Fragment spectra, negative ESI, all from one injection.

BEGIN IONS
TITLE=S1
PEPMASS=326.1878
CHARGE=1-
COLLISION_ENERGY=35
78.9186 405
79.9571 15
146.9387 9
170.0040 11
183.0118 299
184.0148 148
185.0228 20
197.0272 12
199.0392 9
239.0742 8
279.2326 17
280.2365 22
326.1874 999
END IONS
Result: Ion formula C18H29O3S-; adduct and structure open. The selected precursor is its M+1 isotope peak. It comes off at 601 s.

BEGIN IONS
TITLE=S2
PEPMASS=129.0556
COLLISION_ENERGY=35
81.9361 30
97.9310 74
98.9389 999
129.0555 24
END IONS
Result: Ion formula C6H9O3-; adduct and structure open. Possibly formed in the source. Some main peaks are unassigned, so the spectrum may be mixed. It comes off at 601 s.

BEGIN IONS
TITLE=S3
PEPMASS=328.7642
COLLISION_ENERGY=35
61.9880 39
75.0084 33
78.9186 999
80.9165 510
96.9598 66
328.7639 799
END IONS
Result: Reads as inorganic or metal-containing ion. It comes off at 602 s.

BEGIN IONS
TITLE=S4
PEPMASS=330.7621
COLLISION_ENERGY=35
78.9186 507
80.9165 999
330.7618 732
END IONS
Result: Reads as inorganic or metal-containing ion. It comes off at 602 s.

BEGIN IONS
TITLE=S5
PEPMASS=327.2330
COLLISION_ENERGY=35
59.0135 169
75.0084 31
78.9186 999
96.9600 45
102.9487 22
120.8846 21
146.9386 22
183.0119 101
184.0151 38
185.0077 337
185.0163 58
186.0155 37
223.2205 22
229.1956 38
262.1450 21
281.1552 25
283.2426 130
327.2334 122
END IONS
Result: Ion formula C22H31O2-; adduct and structure open. It comes off at 603 s.

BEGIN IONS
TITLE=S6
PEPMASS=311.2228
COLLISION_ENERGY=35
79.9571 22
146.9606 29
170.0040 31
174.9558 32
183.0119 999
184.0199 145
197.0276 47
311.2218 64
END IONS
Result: Ion formula C18H31O4-; adduct and structure open. The spectrum may be mixed. It comes off at 603 s.

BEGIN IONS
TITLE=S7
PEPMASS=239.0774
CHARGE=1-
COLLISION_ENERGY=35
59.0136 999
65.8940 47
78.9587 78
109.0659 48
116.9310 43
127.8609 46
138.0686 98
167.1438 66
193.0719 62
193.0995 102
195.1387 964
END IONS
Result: Ion formula C8H15O8-; adduct and structure open. Some main peaks are unassigned, so the spectrum may be mixed. The spectrum may be mixed. It comes off at 605 s.

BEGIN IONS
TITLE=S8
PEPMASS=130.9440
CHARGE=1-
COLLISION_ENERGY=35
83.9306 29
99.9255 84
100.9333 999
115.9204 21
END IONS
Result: Reads as inorganic or metal-containing ion. It comes off at 606 s.

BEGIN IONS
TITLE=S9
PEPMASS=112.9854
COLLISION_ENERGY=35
68.9954 999 CF3- loss of CO2
84.9904 55 CF3O- loss of CO
112.9854 22 precursor
END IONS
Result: [M-H]- of C2HF3O2, probably Trifluoroacetic acid, O=C(O)C(F)(F)F. Likely class: Carboxylic acids and derivatives. It comes off at 606 s.
Ranked candidates for C2HF3O2 [M-H]-: Trifluoroacetic acid, O=C(O)C(F)(F)F 81% | other 19%

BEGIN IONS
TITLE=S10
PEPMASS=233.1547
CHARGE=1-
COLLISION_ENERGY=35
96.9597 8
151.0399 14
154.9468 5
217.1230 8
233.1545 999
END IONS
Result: Ion formula C15H21O2-; adduct and structure open. It comes off at 606 s.

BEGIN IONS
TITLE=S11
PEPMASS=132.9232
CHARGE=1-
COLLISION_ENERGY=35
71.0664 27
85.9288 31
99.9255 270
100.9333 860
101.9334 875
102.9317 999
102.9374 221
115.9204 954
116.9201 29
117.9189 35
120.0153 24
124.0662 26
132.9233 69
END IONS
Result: Reads as inorganic or metal-containing ion. It comes off at 607 s.

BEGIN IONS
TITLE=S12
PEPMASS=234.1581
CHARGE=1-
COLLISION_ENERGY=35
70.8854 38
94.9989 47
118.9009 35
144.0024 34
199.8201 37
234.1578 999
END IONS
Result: Ion formula C15H21O2-; adduct and structure open. The selected precursor is its M+1 isotope peak. It comes off at 608 s.

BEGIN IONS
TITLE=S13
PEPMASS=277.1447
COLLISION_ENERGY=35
50.9187 52
59.9791 49
100.9334 53
113.0968 51 C7H13O-
121.0291 437 C7H5O2-
127.1125 638 C8H15O-
134.0370 999 C8H6O2-•
135.0444 72 C8H7O2-
147.0085 131
164.9366 48
205.1594 303 C14H21O- loss of C2O3
233.1550 63 C15H21O2- loss of CO2
247.1606 56
277.1441 209 precursor
END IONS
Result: C16H21O4-; most likely C16H22O4 as [M-H]-. No structure assigned. Likely class: Benzene and substituted derivatives. It comes off at 610 s.
Ranked candidates for C16H22O4 [M-H]-: MEHP, CCCCC(CC)COC(=O)c1ccccc1C(=O)O 30% | Octyl hydrogen phthalate, CCCCCCCCOC(=O)c1ccccc1C(=O)O 11% | other 59%

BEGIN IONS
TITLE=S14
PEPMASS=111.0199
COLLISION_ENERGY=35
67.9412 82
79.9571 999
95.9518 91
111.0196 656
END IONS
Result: Reads as inorganic or metal-containing ion. This scan alone may not settle the call. It comes off at 610 s.

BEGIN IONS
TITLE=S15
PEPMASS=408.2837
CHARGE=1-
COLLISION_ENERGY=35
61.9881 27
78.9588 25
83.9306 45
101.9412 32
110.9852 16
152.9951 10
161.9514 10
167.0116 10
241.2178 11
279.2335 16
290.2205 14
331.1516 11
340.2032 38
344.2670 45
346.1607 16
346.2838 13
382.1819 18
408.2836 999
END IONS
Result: Ion formula C24H39O5-; adduct and structure open. The selected precursor is its M+1 isotope peak. It comes off at 612 s.

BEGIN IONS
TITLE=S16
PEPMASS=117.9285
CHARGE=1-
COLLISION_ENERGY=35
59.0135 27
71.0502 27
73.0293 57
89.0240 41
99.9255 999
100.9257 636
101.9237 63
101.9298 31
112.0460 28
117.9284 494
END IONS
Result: Reads as inorganic or metal-containing ion. It comes off at 614 s.

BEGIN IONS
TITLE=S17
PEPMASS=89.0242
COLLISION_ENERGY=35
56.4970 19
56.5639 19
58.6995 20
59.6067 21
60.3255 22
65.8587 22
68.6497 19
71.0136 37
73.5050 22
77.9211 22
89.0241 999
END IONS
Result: Ion formula C3H5O3-; adduct and structure open. This scan alone may not settle the call. It comes off at 622 s.

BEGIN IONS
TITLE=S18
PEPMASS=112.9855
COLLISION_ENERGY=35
68.9954 999 CF3- loss of CO2
84.9904 64 CF3O- loss of CO
112.9853 38 precursor
END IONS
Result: [M-H]- of C2HF3O2, probably Trifluoroacetic acid, O=C(O)C(F)(F)F. Likely class: Carboxylic acids and derivatives. It comes off at 622 s.
Ranked candidates for C2HF3O2 [M-H]-: Trifluoroacetic acid, O=C(O)C(F)(F)F 81% | other 19%

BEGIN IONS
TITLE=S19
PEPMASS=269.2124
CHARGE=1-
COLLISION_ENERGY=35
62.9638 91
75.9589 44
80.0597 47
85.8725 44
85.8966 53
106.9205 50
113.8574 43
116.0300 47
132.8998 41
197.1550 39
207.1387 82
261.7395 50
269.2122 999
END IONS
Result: Ion formula probably C16H29O3-. It comes off at 622 s.

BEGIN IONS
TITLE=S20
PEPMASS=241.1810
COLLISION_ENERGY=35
59.0135 999 C2H3O2-
150.9149 76
151.0952 86
209.0385 84
241.1806 240 precursor
END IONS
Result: C14H25O3-; most likely C14H26O3 as [M-H]-. No structure assigned. It comes off at 623 s.

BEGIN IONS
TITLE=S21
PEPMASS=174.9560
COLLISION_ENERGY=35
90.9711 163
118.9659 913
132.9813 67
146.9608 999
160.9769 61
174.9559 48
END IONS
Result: Likely calcium adduct ion: CaC3H3O6-. It comes off at 624 s.

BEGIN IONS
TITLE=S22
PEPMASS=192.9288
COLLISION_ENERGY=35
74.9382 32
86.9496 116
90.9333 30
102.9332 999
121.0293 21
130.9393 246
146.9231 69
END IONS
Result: Reads as inorganic or metal-containing ion. It comes off at 624 s.

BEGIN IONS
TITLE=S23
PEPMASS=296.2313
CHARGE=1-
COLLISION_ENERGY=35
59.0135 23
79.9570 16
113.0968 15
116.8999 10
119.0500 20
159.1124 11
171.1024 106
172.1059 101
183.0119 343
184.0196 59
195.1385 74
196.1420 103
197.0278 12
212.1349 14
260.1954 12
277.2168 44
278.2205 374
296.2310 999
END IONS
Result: Ion formula C18H31O3-; adduct and structure open. The selected precursor is its M+1 isotope peak. It comes off at 626 s.

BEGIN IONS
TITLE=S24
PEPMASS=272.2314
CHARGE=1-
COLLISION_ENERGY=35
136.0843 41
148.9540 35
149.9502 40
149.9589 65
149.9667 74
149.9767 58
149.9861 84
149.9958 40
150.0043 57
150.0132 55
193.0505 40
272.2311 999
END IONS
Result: Ion formula C16H31O3-; adduct and structure open. The selected precursor is its M+1 isotope peak. It comes off at 626 s.

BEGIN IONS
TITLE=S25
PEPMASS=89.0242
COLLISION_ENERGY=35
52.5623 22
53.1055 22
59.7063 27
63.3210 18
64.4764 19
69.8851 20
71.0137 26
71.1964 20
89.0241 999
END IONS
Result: Ion formula C3H5O3-; adduct and structure open. This scan alone may not settle the call. It comes off at 627 s.

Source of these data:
Organism or sample type: Homo sapiens
Acquired on: Thermo Fusion Tribrid Orbitrap
Sample metadata: treatment: before FMT-AID; clinical group: ulcerative colitis; material: colon biopsy; factor: Pre-FMT; sample source: Biopsy
Project: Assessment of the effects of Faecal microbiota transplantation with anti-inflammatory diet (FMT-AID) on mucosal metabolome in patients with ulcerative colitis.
